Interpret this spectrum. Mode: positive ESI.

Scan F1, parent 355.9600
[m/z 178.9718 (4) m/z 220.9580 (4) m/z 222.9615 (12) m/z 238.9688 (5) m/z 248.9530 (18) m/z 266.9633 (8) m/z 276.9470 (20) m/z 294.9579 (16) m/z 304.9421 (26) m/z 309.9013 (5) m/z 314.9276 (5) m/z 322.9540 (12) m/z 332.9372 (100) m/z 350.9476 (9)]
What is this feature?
Reads as inorganic or metal-containing ion. (p = 0.80). Elutes at 8.3 min.

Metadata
MS platform: Q-Exactive
Sample: run type: blank
Study: Pseudonitzschia Metabolomes
